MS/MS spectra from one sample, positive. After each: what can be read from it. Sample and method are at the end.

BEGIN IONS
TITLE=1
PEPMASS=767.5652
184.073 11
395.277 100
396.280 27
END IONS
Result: Tentative composition C42H80NaO10+. (p = 0.74). Eluted at 7.5 min.
Peaks: 184.073 C9H12O4+• | 395.277 C21H40NaO5+

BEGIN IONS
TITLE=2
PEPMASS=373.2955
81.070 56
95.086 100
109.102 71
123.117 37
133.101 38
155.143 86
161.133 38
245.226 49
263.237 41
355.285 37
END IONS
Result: Tentatively the lipid MG 18:1;O (C21H40O5, [M+H]+). (p = 0.68). Eluted at 7.6 min.
Peaks: 81.070 C6H9+ | 95.086 C7H11+ | 109.102 C8H13+ | 123.117 C9H15+ | 133.101 C10H13+ | 155.143 C10H19O+ | 161.133 C12H17+ | 263.237 C18H31O+ | 355.285 C21H39O4+

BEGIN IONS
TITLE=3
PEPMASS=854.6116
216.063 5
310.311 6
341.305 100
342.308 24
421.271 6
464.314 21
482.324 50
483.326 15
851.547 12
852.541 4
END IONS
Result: Tentative composition C44H89NO12P+. (p = 0.74). Eluted at 7.6 min.
Peaks: 216.063 C5H15NO6P+ | 310.311 C20H40NO+ | 341.305 C21H41O3+ | 421.271 C21H42O6P+ | 464.314 C23H47NO6P+ | 482.324 C23H49NO7P+

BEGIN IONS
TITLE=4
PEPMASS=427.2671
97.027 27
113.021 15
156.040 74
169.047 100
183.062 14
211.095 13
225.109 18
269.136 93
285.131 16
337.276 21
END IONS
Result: Tentative composition C21H40NaO7+. (p = 0.72). Eluted at 7.9 min.
Peaks: 97.027 C3H6NaO2+ | 113.021 C3H6NaO3+ | 169.047 C6H10NaO4+ | 183.062 C7H12NaO4+ | 211.095 C9H16NaO4+ | 225.109 C10H18NaO4+ | 269.136 C12H22NaO5+ | 285.131 C12H22NaO6+

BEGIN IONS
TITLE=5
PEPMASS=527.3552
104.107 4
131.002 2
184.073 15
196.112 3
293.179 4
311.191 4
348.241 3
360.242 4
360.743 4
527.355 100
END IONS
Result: By mass alone: 104.107 C5H14NO+. Possible markers: 104.107 (choline). Eluted at 8.0 min.

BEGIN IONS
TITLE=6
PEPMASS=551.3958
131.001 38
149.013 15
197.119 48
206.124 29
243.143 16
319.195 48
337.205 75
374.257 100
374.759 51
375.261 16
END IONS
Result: Unknown. Eluted at 8.2 min.

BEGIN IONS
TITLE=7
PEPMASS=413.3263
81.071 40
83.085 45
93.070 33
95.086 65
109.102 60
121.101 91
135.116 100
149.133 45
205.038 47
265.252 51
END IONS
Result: C24H45O5+; most likely C24H44O5 as [M+H]+. No structure assigned. (p = 0.99). Eluted at 8.3 min.
Peaks: 81.071 C6H9+ | 83.085 C6H11+ | 93.070 C7H9+ | 95.086 C7H11+ | 109.102 C8H13+ | 121.101 C9H13+ | 135.116 C10H15+ | 149.133 C11H17+

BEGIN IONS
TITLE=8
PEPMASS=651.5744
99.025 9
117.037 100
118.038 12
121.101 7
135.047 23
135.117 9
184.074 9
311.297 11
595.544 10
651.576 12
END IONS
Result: By mass alone: 135.117 C10H15+, 121.101 C9H13+. Eluted at 8.7 min.

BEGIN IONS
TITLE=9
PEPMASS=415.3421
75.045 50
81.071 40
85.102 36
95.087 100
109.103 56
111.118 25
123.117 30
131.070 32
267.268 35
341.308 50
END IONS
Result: Composition C24H47O5+; not identified further. Another ion of the same compound would help confirm this. (p = 0.95). Eluted at 8.8 min.
Peaks: 75.045 C3H7O2+ | 81.071 C6H9+ | 85.102 C6H13+ | 111.118 C8H15+ | 123.117 C9H15+ | 131.070 C6H11O3+

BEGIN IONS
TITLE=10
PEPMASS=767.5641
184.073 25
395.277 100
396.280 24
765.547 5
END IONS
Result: Tentative composition C42H80NaO10+. (p = 0.74). Eluted at 9.0 min.
Peaks: 184.073 C9H12O4+• | 395.277 C21H40NaO5+

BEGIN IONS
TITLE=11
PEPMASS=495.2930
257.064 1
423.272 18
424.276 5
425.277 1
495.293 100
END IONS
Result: Tentative composition C25H44NaO8+. A better scan would help confirm this. (p = 0.69). Eluted at 9.4 min.
Peaks: 257.064 C9H14NaO7+ | 423.272 C22H40NaO6+ | 495.293 precursor

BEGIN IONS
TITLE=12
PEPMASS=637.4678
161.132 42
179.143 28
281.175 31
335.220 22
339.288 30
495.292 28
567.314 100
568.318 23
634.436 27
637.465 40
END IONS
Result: Tentative composition C37H65O8+. Eluted at 9.6 min.

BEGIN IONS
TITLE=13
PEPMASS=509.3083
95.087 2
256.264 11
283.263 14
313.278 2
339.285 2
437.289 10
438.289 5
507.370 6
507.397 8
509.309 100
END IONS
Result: Not annotated. Eluted at 9.7 min.

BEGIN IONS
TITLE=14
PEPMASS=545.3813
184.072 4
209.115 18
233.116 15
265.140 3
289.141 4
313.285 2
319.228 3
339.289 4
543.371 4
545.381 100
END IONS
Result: Tentative composition C31H54NaO6+. (p = 0.77). Eluted at 9.7 min.
Peaks: 209.115 C10H18NaO3+ | 233.116 C12H18NaO3+ | 289.141 C15H22NaO4+ | 319.228 C20H31O3+ | 339.289 C21H39O3+ | 545.381 precursor

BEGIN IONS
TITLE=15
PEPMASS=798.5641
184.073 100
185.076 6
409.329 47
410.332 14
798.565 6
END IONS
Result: C44H81NO9P+; most likely C44H80NO9P as [M+H]+. No structure assigned. Class: Glycerophospholipids. (p = 0.87). Eluted at 9.7 min.
Peaks: 184.073 C5H15NO4P+ | 798.565 precursor

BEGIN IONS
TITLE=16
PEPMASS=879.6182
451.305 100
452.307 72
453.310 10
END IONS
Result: Tentative composition C48H88NaO12+. Another ion of the same compound would help confirm this. (p = 0.88). Eluted at 9.8 min.
Peaks: 451.305 C24H44NaO6+

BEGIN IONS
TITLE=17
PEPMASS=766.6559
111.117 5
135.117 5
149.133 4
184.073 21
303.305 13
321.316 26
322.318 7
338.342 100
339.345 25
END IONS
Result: Tentative composition C46H88NO7+. (p = 0.55). Eluted at 9.8 min.
Peaks: 111.117 C8H15+ | 135.117 C10H15+ | 149.133 C11H17+ | 184.073 C9H12O4+• | 303.305 C22H39+ | 321.316 C22H41O+ | 338.342 C22H44NO+

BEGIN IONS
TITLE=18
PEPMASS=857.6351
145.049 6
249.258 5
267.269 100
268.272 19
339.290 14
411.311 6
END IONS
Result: Tentative composition C48H89O12+. (p = 0.90). Eluted at 9.8 min.
Peaks: 145.049 C6H9O4+ | 249.258 C18H33+ | 267.269 C18H35O+ | 339.290 C21H39O3+ | 411.311 C24H43O5+
Chance of each structure for C24H44O6 [2M+H]+: 0.30 Stearolac, CCCCCCCCCCCCCCCCCC(=O)OC(C)C(=O)OC(C)C(=O)O | 0.09 2-(2-hydroxypropanoyloxy)propanoyl octadecanoate, CCCCCCCCCCCCCCCCCC(=O)OC(=O)C(C)OC(=O)C(C)O | 0.05 2-[2-(16-methylheptadecanoyloxy)propanoyloxy]propanoic acid, CC(C)CCCCCCCCCCCCCCC(=O)OC(C)C(=O)OC(C)C(=O)O | 0.56 other

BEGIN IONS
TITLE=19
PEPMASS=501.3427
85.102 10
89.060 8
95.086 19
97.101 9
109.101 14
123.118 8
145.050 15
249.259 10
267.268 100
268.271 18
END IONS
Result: Tentative composition C27H49O8+. (p = 0.56). Eluted at 9.9 min.
Peaks: 85.102 C6H13+ | 95.086 C7H11+ | 97.101 C7H13+ | 109.101 C8H13+ | 123.118 C9H15+ | 145.050 C6H9O4+ | 267.268 C18H35O+
Chance of each structure for C27H48O8 [M+H]+: 0.13 CC(C)CCCCCCCCCCCCCCC(=O)OC(C)C(=O)OC(C)C(=O)OC(C)C(=O)O | 0.12 CCCCCCCCCCCCCCCCCC(=O)OC(C)C(=O)OC(C)C(=O)OC(C)C(=O)O | 0.75 other

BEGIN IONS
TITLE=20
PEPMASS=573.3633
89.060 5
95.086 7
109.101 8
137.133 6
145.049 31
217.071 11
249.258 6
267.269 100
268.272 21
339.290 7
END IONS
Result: Tentatively CC(C)CCCCCCCCCCCCCCC(=O)OC(C)C(=O)OC(C)C(=O)OC(C)C(=O)OC(C)C(=O)O or a related isomer (C30H52O10, [M+H]+). (p = 0.52). Eluted at 9.9 min.
Peaks: 89.060 C4H9O2+ | 95.086 C7H11+ | 109.101 C8H13+ | 137.133 C10H17+ | 145.049 C6H9O4+ | 217.071 C9H13O6+ | 249.258 C18H33+ | 267.269 C18H35O+ | 339.290 C21H39O3+
Chance of each structure for C30H52O10 [M+H]+: 0.27 CC(C)CCCCCCCCCCCCCCC(=O)OC(C)C(=O)OC(C)C(=O)OC(C)C(=O)OC(C)C(=O)O | 0.19 CCCCCCCCCCCCCCCCCC(=O)OC(C)C(=O)OC(C)C(=O)OC(C)C(=O)OC(C)C(=O)O | 0.54 other

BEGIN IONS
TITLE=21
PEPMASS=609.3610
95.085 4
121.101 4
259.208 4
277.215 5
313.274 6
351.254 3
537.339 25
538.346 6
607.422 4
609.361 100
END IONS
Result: By mass alone: 121.101 C9H13+. Eluted at 10.1 min.

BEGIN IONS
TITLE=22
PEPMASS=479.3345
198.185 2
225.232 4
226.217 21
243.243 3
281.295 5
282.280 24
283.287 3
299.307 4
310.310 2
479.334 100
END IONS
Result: No annotation. Eluted at 10.5 min.

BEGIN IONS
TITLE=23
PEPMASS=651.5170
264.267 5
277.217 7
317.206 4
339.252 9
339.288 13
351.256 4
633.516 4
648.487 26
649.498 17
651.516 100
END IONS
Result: Tentative composition C37H72NaO7+. Another ion of the same compound would help confirm this. Eluted at 10.6 min.

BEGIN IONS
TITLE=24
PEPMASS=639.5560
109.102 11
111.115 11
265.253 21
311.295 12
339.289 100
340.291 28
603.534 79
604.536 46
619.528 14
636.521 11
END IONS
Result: Tentative composition C39H75O6+. Eluted at 11.3 min.

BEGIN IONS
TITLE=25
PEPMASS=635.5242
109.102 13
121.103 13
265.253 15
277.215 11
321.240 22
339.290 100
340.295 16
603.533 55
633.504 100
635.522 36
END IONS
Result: Composition C39H71O6+; not identified further. Eluted at 11.3 min.

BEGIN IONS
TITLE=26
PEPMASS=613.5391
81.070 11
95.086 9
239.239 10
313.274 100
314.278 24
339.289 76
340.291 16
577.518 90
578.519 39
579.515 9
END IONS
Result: Tentatively CCCCCCCCCCCCCCCC(=O)OC(CCCCCCCCCCC)CCCCCC(=O)OCC(O)CO or a related isomer (C37H72O6, [M+H]+). (p = 0.52). Eluted at 11.3 min.
Peaks: 81.070 C6H9+ | 95.086 C7H11+ | 313.274 C19H37O3+ | 339.289 C21H39O3+

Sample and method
Source given for the study: food metagenome
MS platform: maXis
Material: food and beverage
Extract: ethanol
Method: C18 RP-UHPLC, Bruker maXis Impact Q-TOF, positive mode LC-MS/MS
Data set: Global Foodomics dataset 3500
